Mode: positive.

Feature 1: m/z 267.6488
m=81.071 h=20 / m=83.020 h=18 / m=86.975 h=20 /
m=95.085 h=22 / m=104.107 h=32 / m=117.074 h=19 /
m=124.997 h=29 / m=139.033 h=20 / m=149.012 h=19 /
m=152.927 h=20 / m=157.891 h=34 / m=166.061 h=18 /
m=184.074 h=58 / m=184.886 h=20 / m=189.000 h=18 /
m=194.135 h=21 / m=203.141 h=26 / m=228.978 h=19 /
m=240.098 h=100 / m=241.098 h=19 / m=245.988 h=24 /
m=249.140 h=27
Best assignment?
No formula scored well. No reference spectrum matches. Elutes at 500 s.

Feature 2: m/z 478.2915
m=85.104 h=10 / m=110.105 h=9 / m=114.989 h=7 /
m=181.013 h=7 / m=184.072 h=35 [C5H15NO4P+] / m=198.055 h=7 [C12H8NO2+] /
m=206.953 h=9 / m=220.956 h=8 / m=305.842 h=7 /
m=313.278 h=11 / m=337.207 h=8 / m=337.275 h=100 [C21H37O3+] /
m=339.283 h=10 / m=360.913 h=10 / m=391.451 h=11 /
m=411.989 h=7 / m=412.734 h=8 / m=440.531 h=8 /
m=455.033 h=9 / m=462.365 h=9 / m=476.746 h=8 /
m=478.293 h=21 [C23H45NO7P+ (precursor)]
Which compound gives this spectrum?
Tentative composition C23H45NO7P+. Class: Glycerophospholipids. Estimated probability 0.76. Elutes at 483 s.

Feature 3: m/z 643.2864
m=175.135 h=6 / m=231.063 h=6 / m=248.932 h=5 /
m=264.997 h=13 / m=283.020 h=20 / m=313.272 h=5 [C19H37O3+] /
m=346.886 h=6 / m=357.060 h=9 [C11H18O11P+] / m=361.260 h=8 /
m=366.021 h=5 / m=371.292 h=5 / m=385.268 h=8 /
m=397.376 h=5 / m=463.225 h=13 [C23H37NaO6P+] / m=481.232 h=11 [C23H39NaO7P+] /
m=493.183 h=5 / m=506.742 h=5 / m=516.324 h=5 /
m=516.908 h=6 / m=545.091 h=7 / m=568.025 h=5 /
m=643.287 h=100 [C29H49NaO12P+ (precursor)]
Identity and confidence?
Probably LPI 20:4, C29H49O12P, as [M+Na]+. This scan alone may not settle the call. Estimated probability 0.78. Elutes at 499 s.

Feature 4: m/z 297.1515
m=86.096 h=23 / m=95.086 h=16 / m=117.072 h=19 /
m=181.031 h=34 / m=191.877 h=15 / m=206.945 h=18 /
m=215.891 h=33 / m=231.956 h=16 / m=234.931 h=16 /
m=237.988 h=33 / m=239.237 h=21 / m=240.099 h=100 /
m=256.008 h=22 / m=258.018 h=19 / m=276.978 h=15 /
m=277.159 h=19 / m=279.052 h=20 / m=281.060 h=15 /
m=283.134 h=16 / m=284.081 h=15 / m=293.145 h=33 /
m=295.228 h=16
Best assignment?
No formula scored well. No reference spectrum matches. Elutes at 500 s.

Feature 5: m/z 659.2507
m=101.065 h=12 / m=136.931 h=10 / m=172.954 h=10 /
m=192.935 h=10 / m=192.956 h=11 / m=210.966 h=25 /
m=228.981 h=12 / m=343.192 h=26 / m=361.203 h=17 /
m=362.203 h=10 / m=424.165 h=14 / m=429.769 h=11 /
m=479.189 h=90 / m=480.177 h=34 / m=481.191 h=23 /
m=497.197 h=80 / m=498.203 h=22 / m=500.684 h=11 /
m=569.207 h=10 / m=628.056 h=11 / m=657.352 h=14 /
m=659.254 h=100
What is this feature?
Precursor loses C6H10O5 to 497.197, C6H12O6 to 479.189. No formula scored well. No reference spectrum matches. Elutes at 498 s.

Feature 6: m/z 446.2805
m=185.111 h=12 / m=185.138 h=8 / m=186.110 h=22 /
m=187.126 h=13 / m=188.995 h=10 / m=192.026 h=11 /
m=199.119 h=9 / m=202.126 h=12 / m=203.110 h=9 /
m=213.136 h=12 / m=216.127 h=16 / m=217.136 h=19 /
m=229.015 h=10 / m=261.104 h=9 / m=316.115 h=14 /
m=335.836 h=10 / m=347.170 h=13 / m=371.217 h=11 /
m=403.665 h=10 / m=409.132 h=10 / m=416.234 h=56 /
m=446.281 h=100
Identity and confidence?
Tentative composition C28H36N3O2+. This scan alone may not settle the call. Elutes at 435 s.

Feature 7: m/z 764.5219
m=84.050 h=5 / m=93.070 h=10 [C7H9+] / m=119.088 h=6 /
m=131.086 h=5 [C10H11+] / m=145.105 h=8 / m=182.084 h=5 /
m=184.071 h=6 / m=219.009 h=6 / m=225.170 h=7 /
m=227.141 h=6 [C9H24O4P+] / m=243.148 h=6 / m=266.074 h=5 /
m=278.149 h=6 [C12H25NO4P+] / m=313.273 h=16 [C19H37O3+] / m=335.160 h=5 [C15H28O6P+] /
m=396.828 h=7 / m=435.780 h=5 / m=597.879 h=6 /
m=623.504 h=100 [C41H67O4+] / m=624.519 h=33 / m=625.507 h=21 /
m=764.523 h=76 [C43H75NO8P+ (precursor)]
Best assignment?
Tentative composition C43H75NO8P+. Class: Glycerophospholipids. Estimated probability 0.87. Elutes at 599 s.

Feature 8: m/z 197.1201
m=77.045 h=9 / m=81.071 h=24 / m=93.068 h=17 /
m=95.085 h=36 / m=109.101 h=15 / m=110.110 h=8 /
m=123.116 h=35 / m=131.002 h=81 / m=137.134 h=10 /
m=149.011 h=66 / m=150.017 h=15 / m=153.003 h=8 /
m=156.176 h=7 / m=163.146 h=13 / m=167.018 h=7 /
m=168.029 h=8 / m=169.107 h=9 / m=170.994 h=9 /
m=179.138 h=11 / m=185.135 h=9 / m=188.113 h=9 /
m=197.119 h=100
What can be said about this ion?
No formula scored well. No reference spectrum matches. Elutes at 593 s.

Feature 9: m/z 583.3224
m=99.117 h=14 [C7H15+] / m=155.011 h=68 / m=267.268 h=15 [C18H35O+] /
m=305.979 h=14 / m=317.069 h=13 / m=341.306 h=100 [C21H41O3+] /
m=342.312 h=34 / m=343.325 h=11 / m=371.281 h=16 [C21H39O5+] /
m=421.269 h=35 [C21H42O6P+] / m=422.270 h=12 / m=429.323 h=15 [C24H45O6+] /
m=476.733 h=13 / m=495.477 h=14 / m=520.322 h=11 /
m=521.880 h=11 / m=551.713 h=12 / m=565.309 h=20 [C27H50O10P+] /
m=566.319 h=18 / m=579.257 h=17 / m=581.373 h=12 /
m=583.318 h=55 [C27H52O11P+ (precursor)]
Best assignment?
Tentatively the lipid LPI 18:0 (C27H53O12P, [M+H-H2O]+). Estimated probability 0.58. Elutes at 572 s.

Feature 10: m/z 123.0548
m=80.049 h=10 [C5H6N+] / m=89.940 h=3 / m=106.024 h=2 /
m=109.942 h=1 / m=112.967 h=1 / m=114.966 h=2 /
m=123.055 h=100 [C6H7N2O+ (precursor)]
What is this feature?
[M+H]+ of C6H6N2O; best candidate, uncertain: Nicotinamide, NC(=O)c1cccnc1. Class: Pyridines and derivatives. Estimated probability 0.66. Elutes at 465 s.
Ranked candidates for C6H6N2O [M+H]+: Nicotinamide, NC(=O)c1cccnc1, p=66% | Isonicotinamide, NC(=O)c1ccncc1, p=6% | none of these, p=28%

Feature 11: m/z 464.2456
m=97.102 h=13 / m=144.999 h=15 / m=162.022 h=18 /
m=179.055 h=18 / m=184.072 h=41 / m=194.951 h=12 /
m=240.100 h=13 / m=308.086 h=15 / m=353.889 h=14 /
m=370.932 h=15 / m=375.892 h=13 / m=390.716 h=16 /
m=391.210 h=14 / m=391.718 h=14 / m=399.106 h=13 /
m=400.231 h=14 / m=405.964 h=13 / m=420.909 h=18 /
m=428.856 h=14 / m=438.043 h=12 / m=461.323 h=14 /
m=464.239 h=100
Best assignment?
Precursor loses CH2O2 + H2O to 400.231. No formula scored well. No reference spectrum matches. Elutes at 473 s.

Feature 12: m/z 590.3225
m=104.108 h=72 [C5H14NO+] / m=146.983 h=19 / m=150.985 h=7 /
m=184.073 h=10 / m=188.823 h=7 / m=208.000 h=9 /
m=367.885 h=8 / m=385.271 h=19 / m=407.251 h=17 /
m=425.657 h=8 / m=485.210 h=13 / m=487.216 h=8 /
m=503.186 h=18 / m=505.233 h=41 [C25H39NaO7P+] / m=521.215 h=13 /
m=531.250 h=90 [C27H41NaO7P+] / m=532.253 h=35 / m=535.605 h=8 /
m=587.324 h=15 / m=587.817 h=14 / m=588.301 h=10 /
m=590.323 h=100 [C30H50NNaO7P+ (precursor)]
Identity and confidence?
Tentatively the lipid LPC 22:6 (C30H50NO7P, [M+Na]+). Estimated probability 0.52. Elutes at 496 s.

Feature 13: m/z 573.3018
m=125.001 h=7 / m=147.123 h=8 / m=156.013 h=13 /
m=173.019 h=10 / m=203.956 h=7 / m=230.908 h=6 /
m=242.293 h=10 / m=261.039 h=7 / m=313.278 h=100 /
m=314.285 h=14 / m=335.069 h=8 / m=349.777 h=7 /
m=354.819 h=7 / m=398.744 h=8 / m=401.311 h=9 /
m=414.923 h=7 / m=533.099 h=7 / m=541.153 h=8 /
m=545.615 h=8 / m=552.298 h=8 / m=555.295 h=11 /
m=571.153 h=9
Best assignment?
Tentative composition C25H50O12P+. This scan alone may not settle the call. Much of the strong signal is not assigned to this ion. Elutes at 515 s.

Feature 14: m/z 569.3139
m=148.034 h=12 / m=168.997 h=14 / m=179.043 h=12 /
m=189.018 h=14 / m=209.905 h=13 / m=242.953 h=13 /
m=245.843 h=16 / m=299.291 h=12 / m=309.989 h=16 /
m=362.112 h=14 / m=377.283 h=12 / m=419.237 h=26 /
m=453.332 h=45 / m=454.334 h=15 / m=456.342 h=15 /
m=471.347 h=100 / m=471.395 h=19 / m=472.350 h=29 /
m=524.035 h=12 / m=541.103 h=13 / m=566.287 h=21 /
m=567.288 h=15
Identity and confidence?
Tentative composition C28H50NaO8S+. This scan alone may not settle the call. Much of the strong signal is not assigned to this ion. Elutes at 422 s.

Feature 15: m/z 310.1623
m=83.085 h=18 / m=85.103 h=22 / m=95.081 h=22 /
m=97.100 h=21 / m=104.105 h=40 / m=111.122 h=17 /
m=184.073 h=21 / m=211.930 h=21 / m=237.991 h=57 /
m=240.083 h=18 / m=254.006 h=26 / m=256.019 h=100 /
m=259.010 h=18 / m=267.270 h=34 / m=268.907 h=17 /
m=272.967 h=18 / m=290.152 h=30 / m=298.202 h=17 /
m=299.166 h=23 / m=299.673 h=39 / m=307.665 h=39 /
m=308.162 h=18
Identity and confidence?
No formula scored well. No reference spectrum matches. Elutes at 556 s.

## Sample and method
Mass spectrometer: maXis
Study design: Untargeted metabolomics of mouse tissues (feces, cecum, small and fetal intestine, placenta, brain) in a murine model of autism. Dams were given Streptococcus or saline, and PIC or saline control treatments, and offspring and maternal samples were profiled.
Run type: pooled QC
Project: CalTech murine model autism study
MassIVE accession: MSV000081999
